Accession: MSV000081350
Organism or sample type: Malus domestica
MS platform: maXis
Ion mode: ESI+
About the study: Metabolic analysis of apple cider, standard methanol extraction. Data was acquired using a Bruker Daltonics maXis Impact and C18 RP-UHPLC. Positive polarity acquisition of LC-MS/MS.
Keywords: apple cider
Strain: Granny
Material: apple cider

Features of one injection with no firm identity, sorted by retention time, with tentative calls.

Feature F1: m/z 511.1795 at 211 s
strong (>30%): 511.1775 [C22H32NaO12+ precursor]
medium (5-30%): 156.1381 216.0761 [C11H13NaO3+•] 217.0799 317.0859 [C13H17O9+] 351.1227 [C21H19O5+]
weak (<5%): 213.1190 303.0494 318.0896 395.0250
Interpretation: Ion C22H32NaO12+, likely [M+Na]+ of C22H32O12; structure open. A better scan would help confirm this. (p = 0.92)

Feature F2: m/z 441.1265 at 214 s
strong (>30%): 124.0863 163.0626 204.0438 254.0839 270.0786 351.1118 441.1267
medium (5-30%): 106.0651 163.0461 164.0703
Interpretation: Fragments with one fitting formula: 124.0863 C6H10N3+, 106.0651 C7H8N+. No formula scored well. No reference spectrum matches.

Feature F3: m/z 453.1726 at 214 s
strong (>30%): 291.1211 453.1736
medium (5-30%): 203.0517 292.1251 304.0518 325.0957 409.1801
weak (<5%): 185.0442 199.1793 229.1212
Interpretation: Ion C20H30NaO10+, likely [M+Na]+ of C20H30O10; structure open.

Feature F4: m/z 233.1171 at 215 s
strong (>30%): 105.0697 [C8H9+] 117.0697 [C9H9+] 130.0765 [C10H10+•] 145.1012 [C11H13+ (loss of C3H4O3)] 163.1115 [C11H15O+ (loss of C3H2O2)] 173.0968 [C12H13O+ (loss of C2H4O2)] 187.1122 [C13H15O+ (loss of CH2O2)]
medium (5-30%): 121.0658 129.0681 158.0731 [C11H10O+•]
Interpretation: Ion C14H17O3+, likely [M+H]+ of C14H16O3; structure open. (p = 0.78)

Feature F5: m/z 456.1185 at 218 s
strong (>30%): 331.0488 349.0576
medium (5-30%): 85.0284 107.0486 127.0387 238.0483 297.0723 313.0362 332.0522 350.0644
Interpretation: Fragments with one fitting formula: 127.0387 C6H7O3+, 107.0486 C7H7O+, 85.0284 C4H5O2+. No formula scored well. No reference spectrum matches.

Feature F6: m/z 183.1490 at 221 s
strong (>30%): 72.0813 [C4H10N+]
medium (5-30%): 84.0129 93.0204 112.0292 131.0026 149.0135 167.0236
weak (<5%): 121.0367
Interpretation: Tentative composition C10H19N2O+. (p = 0.79)

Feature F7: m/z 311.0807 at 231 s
strong (>30%): 108.0441 [C6H6NO+] 156.0114 [C6H6NO2S+ (piece *S(=O)(=O)c1ccc(N)cc1)] 156.0766 [C6H10N3O2+ (piece *Nc1cc(OC)nc(OC)n1)]
medium (5-30%): 92.0496 [C6H6N+ (piece *c1ccc(N)cc1)] 154.0610 [C6H8N3O2+ (piece *Nc1cc(OC)nc(OC)n1)] 155.0684 157.0791 218.0228 [C6H8N3O4S+ (piece *S(=O)(=O)Nc1cc(OC)nc(OC)n1)] 245.1030 [C12H13N4O2+ (loss of H2O2S)] 311.0811 [C12H15N4O4S+ precursor]
Interpretation: [M+H]+ of C12H14N4O4S, probably Sulfadimethoxine, COc1cc(NS(=O)(=O)c2ccc(N)cc2)nc(OC)n1. Class: Benzene and substituted derivatives. (p = 0.79).
Chance of each structure for C12H14N4O4S [M+H]+: Sulfadimethoxine, COc1cc(NS(=O)(=O)c2ccc(N)cc2)nc(OC)n1: 79% | sulphamoprine, COc1cc(OC)nc(NS(=O)(=O)c2ccc(N)cc2)n1: 9% | Sulfadoxine, COc1ncnc(NS(=O)(=O)c2ccc(N)cc2)c1OC: 5% | not listed: 7%

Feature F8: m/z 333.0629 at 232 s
strong (>30%): 333.0623 [C12H14N4NaO4S+ precursor]
medium (5-30%): 86.0967 143.1200 149.0124 167.0217 177.0519 [C8H10NaO3+] 202.1083
weak (<5%): 92.0499 [C6H6N+] 130.9991 223.0442 [C6H8N4NaO4+]
Interpretation: Ion formula C12H14N4NaO4S+; adduct and structure open. Class: Benzene and substituted derivatives. This ion alone may not settle the call. (p = 0.98)

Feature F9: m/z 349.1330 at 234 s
strong (>30%): 119.0725 [C8H9N+•] 120.0794 124.0867 [C6H10N3+] 135.0668 [C6H7N4+] 178.0861 [C10H12NO2+] 204.0433
medium (5-30%): 162.0910 [C10H12NO+] 164.1067 [C10H14NO+] 226.0518 [C8H10N4O2S+•] 349.1348 [C16H21N4O3S+ precursor]
Interpretation: Tentatively Cc1cc(C)nc(NS(=O)(=O)c2ccc(NC(=O)C(C)C)cc2)n1 or a related isomer (C16H20N4O3S, [M+H]+). (p = 0.51)

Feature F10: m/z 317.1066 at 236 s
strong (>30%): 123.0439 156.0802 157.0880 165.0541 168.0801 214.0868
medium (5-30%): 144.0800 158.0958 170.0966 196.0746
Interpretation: Reads as calcium adduct ion (CaC14H19N3O3+). (p = 0.57)

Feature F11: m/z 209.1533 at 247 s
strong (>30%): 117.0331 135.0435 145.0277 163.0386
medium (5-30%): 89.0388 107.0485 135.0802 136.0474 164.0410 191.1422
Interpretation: Ion formula C13H21O2+; adduct and structure open. A better scan would help confirm this. Much of the strong signal is not assigned to this ion.

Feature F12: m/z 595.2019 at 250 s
strong (>30%): 195.0646 [C10H11O4+] 301.1071 [C17H17O5+]
medium (5-30%): 107.0490 [C7H7O+] 153.0551 [C8H9O3+] 302.1094
weak (<5%): 196.0709 207.0632 283.0964 [C17H15O4+]
Interpretation: Tentative composition C28H35O14+. (p = 0.84)

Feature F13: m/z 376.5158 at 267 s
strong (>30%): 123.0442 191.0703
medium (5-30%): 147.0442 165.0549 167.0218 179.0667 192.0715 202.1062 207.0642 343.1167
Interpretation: Fragments with one fitting formula: 123.0442 C7H7O2+. No formula scored well. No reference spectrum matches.

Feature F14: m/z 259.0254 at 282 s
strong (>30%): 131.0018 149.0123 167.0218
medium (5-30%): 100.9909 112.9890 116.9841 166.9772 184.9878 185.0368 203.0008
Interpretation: Reads as metal adduct ion. (p = 0.82)

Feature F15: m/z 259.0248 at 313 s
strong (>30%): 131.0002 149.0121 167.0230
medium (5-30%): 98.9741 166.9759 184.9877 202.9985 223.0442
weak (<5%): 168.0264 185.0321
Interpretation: Reads as metal adduct ion. (p = 0.82)
